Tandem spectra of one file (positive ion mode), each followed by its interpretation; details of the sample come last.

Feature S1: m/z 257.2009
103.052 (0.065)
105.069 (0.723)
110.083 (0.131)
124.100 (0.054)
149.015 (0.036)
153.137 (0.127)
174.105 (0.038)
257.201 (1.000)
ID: Candidate ion formulas, none certain: C17H25N2+, score 0.90. The first would be C17H24N2 as [M+H]+. If C17H25N2+: main product ions: 153.137 C9H17N2+, 105.069 C8H9+, 103.052 C8H7+. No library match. Retention time: 4.8 min.

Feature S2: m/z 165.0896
81.034 (0.176) = C5H5O+ (C5H8O lost)
82.064 (0.033)
91.053 (0.033)
94.037 (0.035)
95.047 (0.031)
96.080 (0.063)
103.053 (0.100) = C8H7+ (C2H6O2 lost)
104.060 (0.033)
105.033 (0.054) = C7H5O+ (C3H8O lost)
105.069 (0.131) = C8H9+ (C2H4O2 lost)
107.063 (0.033)
109.027 (1.000) = C6H5O2+ (C4H8 lost)
110.031 (0.065)
114.037 (0.078)
121.022 (0.039)
122.036 (0.098)
123.042 (0.045)
124.051 (0.475) = C7H8O2+•
131.048 (0.067) = C9H7O+ (CH6O lost)
137.059 (0.109) = C8H9O2+ (C2H4 lost)
ID: The ion is C10H13O2+. Likely class: Phenols. (p = 1.00). Retention time: 5.3 min.

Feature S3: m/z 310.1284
110.070 (0.058)
120.079 (0.331) = C8H10N+
121.080 (0.059)
132.078 (0.073)
134.093 (0.048)
136.072 (0.059)
137.078 (0.060)
138.065 (0.306) = C8H10O2+•
139.067 (0.049)
142.086 (0.055) = C7H12NO2+
161.105 (0.105)
163.057 (0.056)
166.085 (0.117) = C9H12NO2+
180.087 (0.062)
181.071 (1.000) = C9H11NO3+•
182.074 (0.145)
183.074 (0.043)
185.037 (0.045)
202.085 (0.062) = C12H12NO2+
219.018 (0.143)
237.028 (0.259)
247.106 (0.050)
255.039 (0.388)
264.121 (0.061) = C14H18NO4+ (CH2O2 lost)
273.050 (0.449)
274.052 (0.062)
292.117 (0.046) = C15H18NO5+ (H2O lost)
294.142 (0.057)
ID: The ion is C15H20NO6+. Likely class: Carboxylic acids and derivatives. A better scan would help confirm this. (p = 0.97). Retention time: 0.6 min.
Chance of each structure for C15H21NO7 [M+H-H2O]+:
- O=CC(NC(Cc1ccccc1)C(=O)O)C(O)C(O)C(O)CO: 25%
- not listed: 75%

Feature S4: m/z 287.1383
123.043 (0.119) = C7H7O2+
139.038 (0.125) = C7H7O3+
147.044 (0.064) = C9H7O2+
174.087 (0.071)
181.074 (0.110) = C12H9N2+
182.082 (0.201) = C12H10N2+•
183.089 (0.099) = C12H11N2+
193.075 (0.185) = C13H9N2+ (C3H10O3 lost)
195.090 (0.084) = C13H11N2+ (C3H8O3 lost)
206.084 (0.167)
207.091 (0.195) = C14H11N2+ (C2H8O3 lost)
208.100 (0.369)
209.106 (0.476) = C14H13N2+ (C2H6O3 lost)
210.113 (0.082)
219.091 (0.109) = C15H11N2+ (CH8O3 lost)
220.097 (0.070)
221.099 (0.076)
223.119 (0.114) = C12H17NO3+•
233.108 (0.218)
234.109 (0.062)
251.116 (0.305) = C16H15N2O+ (2 H2O lost)
252.122 (0.055)
269.128 (1.000)
270.130 (0.145)
ID: Ion C16H19N2O3+, likely [M+H]+ of C16H18N2O3; structure open. Likely class: Harmala alkaloids. (p = 1.00). Retention time: 3.2 min.
Chance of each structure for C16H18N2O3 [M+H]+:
- 5-(9H-pyrido[3,4-b]indol-1-yl)pentane-1,2,5-triol, OCC(O)CCC(O)c1nccc2c1[nH]c1ccccc12 (in silico): 7%
- CC(C(O)CO)C(O)c1nccc2c1[nH]c1ccccc12 (in silico): 5%
- OCC(O)C(O)CCc1nccc2c1[nH]c1ccccc12 (in silico): 3%
- not listed: 85%

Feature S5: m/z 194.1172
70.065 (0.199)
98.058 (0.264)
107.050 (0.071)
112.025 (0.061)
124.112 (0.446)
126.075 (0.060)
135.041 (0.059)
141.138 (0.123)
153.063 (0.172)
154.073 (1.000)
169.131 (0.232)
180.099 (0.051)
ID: Best ion formula, uncertain: C11H16NO2+. This spectrum alone may not be enough to confirm it. Much of the strong signal is not assigned to this ion. Retention time: 1.8 min.

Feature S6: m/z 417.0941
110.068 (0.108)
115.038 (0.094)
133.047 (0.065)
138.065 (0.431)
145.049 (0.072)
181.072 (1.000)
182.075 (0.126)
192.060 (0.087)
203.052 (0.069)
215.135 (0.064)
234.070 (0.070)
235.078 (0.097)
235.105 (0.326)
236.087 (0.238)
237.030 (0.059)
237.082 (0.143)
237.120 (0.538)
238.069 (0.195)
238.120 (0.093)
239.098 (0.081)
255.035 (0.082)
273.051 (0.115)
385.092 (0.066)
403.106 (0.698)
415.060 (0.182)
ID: By mass alone: 138.065 C6H8N3O+, 115.038 C5H7O3+. No confident formula. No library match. Retention time: 0.7 min.

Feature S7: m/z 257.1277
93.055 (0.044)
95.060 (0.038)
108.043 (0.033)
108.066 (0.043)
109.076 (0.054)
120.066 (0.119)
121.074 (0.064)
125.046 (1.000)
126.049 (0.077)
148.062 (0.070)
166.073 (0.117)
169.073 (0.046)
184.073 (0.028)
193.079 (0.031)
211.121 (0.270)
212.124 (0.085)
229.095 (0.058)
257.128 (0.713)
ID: Mass differences fit CH2O2 to 211.121. Candidate ion formulas, none certain: C15H17N2O2+, score 0.89. The first would be C15H16N2O2 as [M+H]+. If C15H17N2O2+: assigned ions: 229.095 C13H13N2O2+, 211.121 C14H15N2+, 121.074 C7H9N2+, 109.076 C6H9N2+. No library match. Retention time: 3.5 min.

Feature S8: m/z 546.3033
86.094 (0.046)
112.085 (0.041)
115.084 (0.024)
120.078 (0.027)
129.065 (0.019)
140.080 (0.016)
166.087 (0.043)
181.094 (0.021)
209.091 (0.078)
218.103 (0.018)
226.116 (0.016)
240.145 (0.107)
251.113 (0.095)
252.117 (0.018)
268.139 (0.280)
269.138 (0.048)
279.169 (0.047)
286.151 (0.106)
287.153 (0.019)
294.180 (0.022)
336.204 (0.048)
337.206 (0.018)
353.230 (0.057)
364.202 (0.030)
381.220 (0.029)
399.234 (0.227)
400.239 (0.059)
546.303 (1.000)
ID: By mass alone: 140.080 C6H10N3O+, 129.065 C5H9N2O2+. No confident formula. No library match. Retention time: 3.8 min.

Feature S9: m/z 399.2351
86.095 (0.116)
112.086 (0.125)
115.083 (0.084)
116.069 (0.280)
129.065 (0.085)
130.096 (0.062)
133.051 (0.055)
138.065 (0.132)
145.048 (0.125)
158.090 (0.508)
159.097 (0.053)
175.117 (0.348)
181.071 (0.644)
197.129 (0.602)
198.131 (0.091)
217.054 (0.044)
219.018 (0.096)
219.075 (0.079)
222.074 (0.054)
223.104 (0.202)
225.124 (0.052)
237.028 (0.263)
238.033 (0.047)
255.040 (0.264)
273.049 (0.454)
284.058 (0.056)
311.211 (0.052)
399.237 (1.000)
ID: By mass alone: 116.069 C5H10NO2+, 112.086 C5H10N3+, 86.095 C5H12N+. No confident formula. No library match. Retention time: 0.7 min.

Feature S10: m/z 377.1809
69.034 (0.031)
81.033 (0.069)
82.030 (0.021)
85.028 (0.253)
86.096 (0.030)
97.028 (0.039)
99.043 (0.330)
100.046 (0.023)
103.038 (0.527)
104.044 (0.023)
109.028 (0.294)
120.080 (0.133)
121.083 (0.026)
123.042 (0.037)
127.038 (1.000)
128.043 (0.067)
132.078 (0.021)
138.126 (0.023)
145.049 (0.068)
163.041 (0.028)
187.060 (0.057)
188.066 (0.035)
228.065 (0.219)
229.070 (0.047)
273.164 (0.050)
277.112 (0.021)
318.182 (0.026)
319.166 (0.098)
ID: By mass alone: 120.080 C8H10N+, 103.038 C4H7O3+, 85.028 C4H5O2+, 81.033 C5H5O+. No confident formula. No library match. Retention time: 3.9 min.

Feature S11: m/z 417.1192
123.042 (0.342) = C7H7O2+
124.047 (0.051)
127.038 (0.472) = C6H7O3+
128.040 (0.041)
139.038 (0.625) = C7H7O3+
140.040 (0.052)
147.041 (0.046)
151.037 (1.000) = C8H7O3+
152.041 (0.074)
153.051 (0.026)
163.038 (0.589) = C9H7O3+
164.044 (0.061)
165.055 (0.064)
177.055 (0.038)
182.117 (0.026)
189.050 (0.031)
191.031 (0.248) = C10H7O4+
192.038 (0.046)
193.048 (0.070) = C10H9O4+
205.051 (0.045)
207.065 (0.031)
265.070 (0.469) = C13H13O6+
266.073 (0.097)
285.075 (0.322)
286.075 (0.046)
303.086 (0.146)
304.084 (0.045)
414.199 (0.026)
ID: Best ion formula, uncertain: C21H21O9+. (p = 0.66). Retention time: 3.7 min.

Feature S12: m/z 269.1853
109.075 (0.096) = C6H9N2+
121.076 (0.120)
122.082 (0.300) = C7H10N2+•
123.090 (0.361) = C7H11N2+
135.091 (0.388) = C8H11N2+
147.088 (0.171)
148.098 (0.466) = C9H12N2+•
149.101 (0.085)
159.092 (0.106)
176.094 (0.121)
177.102 (0.066)
178.147 (0.232)
179.153 (0.852) = C11H19N2+ (C3H6O3 lost)
191.153 (0.728) = C12H19N2+ (C2H6O3 lost)
192.155 (0.125)
195.112 (0.089)
203.153 (0.159) = C13H19N2+ (CH6O3 lost)
205.169 (0.541) = C13H21N2+ (CH2O2 + H2O lost)
206.173 (0.074)
207.148 (0.127) = C12H19N2O+ (C2H6O2 lost)
213.123 (1.000)
214.124 (0.094)
215.160 (0.071)
221.164 (0.129) = C13H21N2O+ (CH4O2 lost)
233.165 (0.678)
234.162 (0.104)
251.173 (0.368) = C14H23N2O2+ (H2O lost)
269.185 (0.708) = precursor
ID: Ion C14H25N2O3+, likely [M+H]+ of C14H24N2O3; structure open. Likely class: Diazines. (p = 0.99). Retention time: 4.3 min.

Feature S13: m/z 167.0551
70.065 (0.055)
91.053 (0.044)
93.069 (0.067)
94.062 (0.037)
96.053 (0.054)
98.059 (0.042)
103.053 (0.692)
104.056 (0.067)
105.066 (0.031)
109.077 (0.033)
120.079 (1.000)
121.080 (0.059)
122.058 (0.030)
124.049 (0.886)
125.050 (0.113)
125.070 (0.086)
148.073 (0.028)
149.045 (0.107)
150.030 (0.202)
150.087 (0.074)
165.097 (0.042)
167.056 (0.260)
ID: Best ion formula, uncertain: C6H7N4O2+. A better scan would help confirm this. Much of the strong signal is not assigned to this ion. Retention time: 0.4 min.

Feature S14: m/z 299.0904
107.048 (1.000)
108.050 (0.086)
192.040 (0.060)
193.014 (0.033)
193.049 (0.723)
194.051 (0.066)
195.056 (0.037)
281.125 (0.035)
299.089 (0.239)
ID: Candidate ion formulas, none certain: C12H16ClN4O3+, score 0.09. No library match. Retention time: 5.1 min.

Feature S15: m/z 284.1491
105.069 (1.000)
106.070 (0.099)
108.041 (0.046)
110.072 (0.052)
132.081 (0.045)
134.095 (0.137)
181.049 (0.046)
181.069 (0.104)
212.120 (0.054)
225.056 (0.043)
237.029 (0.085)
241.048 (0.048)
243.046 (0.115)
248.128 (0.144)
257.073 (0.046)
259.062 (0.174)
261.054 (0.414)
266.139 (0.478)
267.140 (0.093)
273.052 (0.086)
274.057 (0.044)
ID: The ion is C14H22NO5+. A better scan would help confirm this. Retention time: 0.8 min.

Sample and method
Source given for the study: food metagenome
Mass spectrometer: maXis
Study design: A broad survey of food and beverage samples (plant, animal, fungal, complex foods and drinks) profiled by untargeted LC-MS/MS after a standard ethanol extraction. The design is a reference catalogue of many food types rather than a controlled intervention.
Setting: solid material, frozen
Food category: food_source_complex
Method: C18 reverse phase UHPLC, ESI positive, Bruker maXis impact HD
Material: Fondant_chocolate_covered
Extract: ethanol-water (19:1)
Title: GFOP - Food - Beverage - Data set 1
Tags: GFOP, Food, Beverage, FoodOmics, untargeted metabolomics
